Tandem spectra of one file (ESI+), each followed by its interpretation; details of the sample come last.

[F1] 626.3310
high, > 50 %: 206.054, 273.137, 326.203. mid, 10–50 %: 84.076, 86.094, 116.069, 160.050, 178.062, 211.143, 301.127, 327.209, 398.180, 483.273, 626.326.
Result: Ion C31H44N7O7+, likely [M+H]+ of C31H43N7O7; structure open. Likely class: Carboxylic acids and derivatives. Eluted at 3.1 min.
Assigned peaks: m/z 626.326 C31H44N7O7+ (precursor); m/z 326.203 C11H28N5O6+; m/z 273.137 C19H17N2+; m/z 211.143 C11H19N2O2+; m/z 206.054 C9H8N3O3+; m/z 178.062 C8H8N3O2+; m/z 160.050 C8H6N3O+; m/z 116.069 C5H10NO2+

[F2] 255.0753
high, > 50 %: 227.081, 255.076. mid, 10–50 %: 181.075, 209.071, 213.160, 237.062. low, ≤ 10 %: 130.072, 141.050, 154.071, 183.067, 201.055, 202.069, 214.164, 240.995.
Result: Ion C14H11N2O3+, likely [M+H]+ of C14H10N2O3; structure open. Eluted at 3.1 min.
Assigned peaks: m/z 255.076 C14H11N2O3+ (precursor); m/z 227.081 C13H11N2O2+; m/z 209.071 C13H9N2O+; m/z 201.055 C12H9O3+; m/z 181.075 C12H9N2+

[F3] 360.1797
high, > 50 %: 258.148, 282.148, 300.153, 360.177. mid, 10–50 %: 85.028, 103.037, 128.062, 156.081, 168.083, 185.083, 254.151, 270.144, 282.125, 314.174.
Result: Tentative composition C20H26NO5+. Eluted at 3.2 min.
Assigned peaks: m/z 360.177 C20H26NO5+ (precursor); m/z 314.174 C19H24NO3+; m/z 282.148 C18H20NO2+; m/z 282.125 C18H18O3+•; m/z 270.144 C14H22O5+•; m/z 258.148 C16H20NO2+; m/z 185.083 C12H11NO+•; m/z 156.081 C11H10N+; m/z 128.062 C10H8+•; m/z 85.028 C4H5O2+

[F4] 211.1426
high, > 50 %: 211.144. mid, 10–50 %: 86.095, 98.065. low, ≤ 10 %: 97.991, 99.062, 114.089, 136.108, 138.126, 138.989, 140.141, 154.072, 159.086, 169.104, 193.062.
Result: Composition C11H19N2O2+; not identified further. This scan alone may not settle the call. Eluted at 3.2 min.

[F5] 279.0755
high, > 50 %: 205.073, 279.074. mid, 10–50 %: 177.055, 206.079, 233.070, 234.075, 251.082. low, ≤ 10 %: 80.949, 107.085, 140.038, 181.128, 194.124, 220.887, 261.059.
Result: Ion C16H11N2O3+, likely [M+H]+ of C16H10N2O3; structure open. Eluted at 3.2 min.

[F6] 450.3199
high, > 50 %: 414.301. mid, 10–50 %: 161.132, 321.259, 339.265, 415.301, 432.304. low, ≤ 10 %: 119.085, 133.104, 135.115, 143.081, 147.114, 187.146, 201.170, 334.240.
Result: Tentatively glycodeoxycholic acid, CC(CCC(=O)NCC(=O)O)C1CCC2C3CCC4CC(O)CCC4(C)C3CC(O)C12C or a related isomer (C26H43NO5, [M+H]+). Likely class: Steroids and steroid derivatives. Eluted at 3.2 min.
Assigned peaks: m/z 414.301 C26H40NO3+; m/z 339.265 C24H35O+; m/z 321.259 C24H33+; m/z 187.146 C14H19+; m/z 161.132 C12H17+; m/z 119.085 C9H11+
Chance of each structure for C26H43NO5 [M+H]+: glycodeoxycholic acid, CC(CCC(=O)NCC(=O)O)C1CCC2C3CCC4CC(O)CCC4(C)C3CC(O)C12C (0.36); Glycohyodeoxycholic acid, CC(CCC(=O)NCC(=O)O)C1CCC2C3CC(O)C4CC(O)CCC4(C)C3CCC12C (0.04); something else (0.60)

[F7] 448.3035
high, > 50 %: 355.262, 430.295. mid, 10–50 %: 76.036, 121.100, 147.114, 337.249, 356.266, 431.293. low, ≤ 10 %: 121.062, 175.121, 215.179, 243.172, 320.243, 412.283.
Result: Ion C26H42NO5+, likely [M+H]+ of C26H41NO5; structure open. Likely class: Steroids and steroid derivatives. Eluted at 3.3 min.
Assigned peaks: m/z 430.295 C26H40NO4+; m/z 412.283 C26H38NO3+; m/z 355.262 C24H35O2+; m/z 337.249 C24H33O+; m/z 320.243 C16H34NO5+; m/z 243.172 C17H23O+; m/z 215.179 C16H23+; m/z 121.100 C9H13+
Chance of each structure: 7-oxo-glycolithocholate, CC(CCC(=O)NCC(=O)O)C1CCC2C3C(=O)CC4CC(O)CCC4(C)C3CCC12C as [M+H]+ (0.10); CC(CCC(=O)NCC(=O)O)C1CCC2C3CC(=O)C4CC(O)CCC4(C)C3CCC12C as [M+H]+ (in silico) (0.05); glycohyocholic acid, CC(CCC(=O)NCC(=O)O)C1CCC2C3C(O)C(O)C4CC(O)CCC4(C)C3CCC12C as [M+H-H2O]+ (0.05); something else (0.80)

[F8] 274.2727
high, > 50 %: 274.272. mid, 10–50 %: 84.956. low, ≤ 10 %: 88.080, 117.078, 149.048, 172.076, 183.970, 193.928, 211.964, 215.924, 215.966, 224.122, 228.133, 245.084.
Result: Composition C16H36NO2+; not identified further. This scan alone may not settle the call. Eluted at 3.4 min.

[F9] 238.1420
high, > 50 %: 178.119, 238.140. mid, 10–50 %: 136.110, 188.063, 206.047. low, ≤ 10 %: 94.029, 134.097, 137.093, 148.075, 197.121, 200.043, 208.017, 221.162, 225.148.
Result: Neutral losses: C2H4O2 to 178.119. Eluted at 3.4 min.

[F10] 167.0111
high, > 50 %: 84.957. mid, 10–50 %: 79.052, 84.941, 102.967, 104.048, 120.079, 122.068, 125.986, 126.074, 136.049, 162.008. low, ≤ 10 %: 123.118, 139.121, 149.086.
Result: Reads as inorganic or metal-containing ion. Eluted at 3.4 min.

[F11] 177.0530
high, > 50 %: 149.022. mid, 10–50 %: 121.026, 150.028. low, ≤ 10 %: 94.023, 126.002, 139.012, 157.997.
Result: Tentative composition C10H9O3+. This scan alone may not settle the call. Eluted at 3.5 min.
Assigned peaks: m/z 149.022 C8H5O3+
Chance of each structure for C10H10O4 [M+H-H2O]+: Monoethyl phthalate, CCOC(=O)c1ccccc1C(=O)O (0.48); something else (0.52)

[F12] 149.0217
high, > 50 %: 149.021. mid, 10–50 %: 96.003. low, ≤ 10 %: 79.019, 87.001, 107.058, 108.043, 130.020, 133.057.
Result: Tentative composition C6H6NaO3+. Another ion of the same compound would help confirm this. Eluted at 3.5 min.

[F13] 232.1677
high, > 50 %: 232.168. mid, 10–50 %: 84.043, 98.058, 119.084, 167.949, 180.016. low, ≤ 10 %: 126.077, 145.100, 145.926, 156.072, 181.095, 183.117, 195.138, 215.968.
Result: Composition C15H22NO+; not identified further. This scan alone may not settle the call. Eluted at 3.7 min.

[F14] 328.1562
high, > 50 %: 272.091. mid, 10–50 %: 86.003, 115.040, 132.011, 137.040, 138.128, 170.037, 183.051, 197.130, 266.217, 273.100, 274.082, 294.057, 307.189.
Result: Neutral losses: C4H8 to 272.091. By mass alone: 138.128 C9H16N+. Eluted at 3.7 min.

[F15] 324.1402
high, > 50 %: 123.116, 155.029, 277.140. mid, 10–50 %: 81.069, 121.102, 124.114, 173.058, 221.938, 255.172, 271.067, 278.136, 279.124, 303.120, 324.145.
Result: Tentative composition C17H20F2NO3+. Eluted at 4.0 min.
Assigned peaks: m/z 279.124 C15H18FNO3+•; m/z 278.136 C16H18F2NO+; m/z 173.058 C11H9O2+; m/z 123.116 C9H15+; m/z 81.069 C6H9+
Chance of each structure for C17H19F2NO3 [M+H]+: O=C(O)C1CC2CCCCC2N1C(=O)c1cccc(C(F)F)c1 (0.15); Cc1cc(C(=O)N2C(C(=O)O)CC3CCCCC32)c(F)cc1F (0.03); something else (0.82)

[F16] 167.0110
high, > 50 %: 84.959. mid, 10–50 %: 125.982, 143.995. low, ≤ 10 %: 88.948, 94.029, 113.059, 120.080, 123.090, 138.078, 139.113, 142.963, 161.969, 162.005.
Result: Reads as inorganic or metal-containing ion. Eluted at 4.0 min.

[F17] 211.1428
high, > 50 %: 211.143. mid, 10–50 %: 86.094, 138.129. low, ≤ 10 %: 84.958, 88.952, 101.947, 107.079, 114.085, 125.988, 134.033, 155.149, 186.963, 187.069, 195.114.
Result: Composition C11H19N2O2+; not identified further. This scan alone may not settle the call. Eluted at 4.4 min.

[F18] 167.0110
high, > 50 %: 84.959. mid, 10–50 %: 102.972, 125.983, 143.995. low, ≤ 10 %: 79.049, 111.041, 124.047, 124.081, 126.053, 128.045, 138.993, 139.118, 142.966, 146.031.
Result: Reads as inorganic or metal-containing ion. Eluted at 4.5 min.

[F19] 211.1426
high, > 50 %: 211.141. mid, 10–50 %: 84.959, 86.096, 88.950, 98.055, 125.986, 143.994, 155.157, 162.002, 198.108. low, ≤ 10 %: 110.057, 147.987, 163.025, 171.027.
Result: By mass alone: 86.096 C5H12N+. Commonly read as 86.096 (leucine or isoleucine immonium), though other structures fit. Eluted at 4.9 min.

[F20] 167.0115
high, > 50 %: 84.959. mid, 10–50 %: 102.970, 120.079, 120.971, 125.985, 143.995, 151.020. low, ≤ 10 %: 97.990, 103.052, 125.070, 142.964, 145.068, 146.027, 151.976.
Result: Reads as inorganic or metal-containing ion. Eluted at 5.1 min.

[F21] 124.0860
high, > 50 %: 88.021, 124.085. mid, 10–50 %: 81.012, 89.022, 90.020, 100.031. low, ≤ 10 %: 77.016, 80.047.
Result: Tentative composition C6H10N3+. This scan alone may not settle the call. Some main peaks are unassigned, so the spectrum may be mixed. Eluted at 5.3 min.

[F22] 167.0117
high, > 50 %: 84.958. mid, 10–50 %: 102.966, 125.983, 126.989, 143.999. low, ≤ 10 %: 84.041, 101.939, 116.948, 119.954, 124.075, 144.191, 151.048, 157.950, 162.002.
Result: Reads as inorganic or metal-containing ion. Eluted at 5.6 min.

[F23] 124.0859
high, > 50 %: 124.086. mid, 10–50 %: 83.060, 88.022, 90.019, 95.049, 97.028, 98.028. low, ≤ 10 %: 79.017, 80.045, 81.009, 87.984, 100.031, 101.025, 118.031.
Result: Tentative composition C6H10N3+. This scan alone may not settle the call. Eluted at 5.9 min.

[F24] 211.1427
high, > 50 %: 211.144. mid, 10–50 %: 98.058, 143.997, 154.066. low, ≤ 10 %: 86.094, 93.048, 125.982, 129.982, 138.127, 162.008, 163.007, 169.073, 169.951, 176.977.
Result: Composition C11H19N2O2+; not identified further. This scan alone may not settle the call. Eluted at 6.0 min.

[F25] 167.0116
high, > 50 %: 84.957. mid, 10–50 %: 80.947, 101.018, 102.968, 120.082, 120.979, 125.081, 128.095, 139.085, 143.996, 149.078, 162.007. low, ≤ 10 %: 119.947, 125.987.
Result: Reads as inorganic or metal-containing ion. Eluted at 6.1 min.

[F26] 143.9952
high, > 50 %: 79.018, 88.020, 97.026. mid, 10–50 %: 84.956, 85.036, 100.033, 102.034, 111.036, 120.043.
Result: By mass alone: 79.018 C5H3O+. Eluted at 6.4 min.

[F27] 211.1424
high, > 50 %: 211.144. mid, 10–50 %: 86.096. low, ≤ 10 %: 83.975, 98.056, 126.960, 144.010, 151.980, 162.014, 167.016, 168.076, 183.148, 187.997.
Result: Composition C11H19N2O2+; not identified further. This scan alone may not settle the call. Eluted at 6.5 min.

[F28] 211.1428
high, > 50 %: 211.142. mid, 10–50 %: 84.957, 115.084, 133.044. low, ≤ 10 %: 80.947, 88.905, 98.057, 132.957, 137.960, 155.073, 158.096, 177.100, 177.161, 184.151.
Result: Tentative composition C11H19N2O2+. This scan alone may not settle the call. Eluted at 7.0 min.

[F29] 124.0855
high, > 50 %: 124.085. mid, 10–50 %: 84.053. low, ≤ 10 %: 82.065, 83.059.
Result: Ion C4H11N3Na+, likely [M+Na]+ of C4H11N3; structure open. This scan alone may not settle the call. Eluted at 8.0 min.
Assigned peaks: m/z 124.085 C4H11N3Na+ (precursor); m/z 83.059 C4H7N2+

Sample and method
Source given for the study: Homo sapiens
Acquired on: maXis
Setting: anaerobic
Method: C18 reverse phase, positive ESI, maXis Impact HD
Extract: SPE, 100% methanol elution
Material: culture supernatant
Medium: reinforced clostridial medium
Title: HMP cultures full set
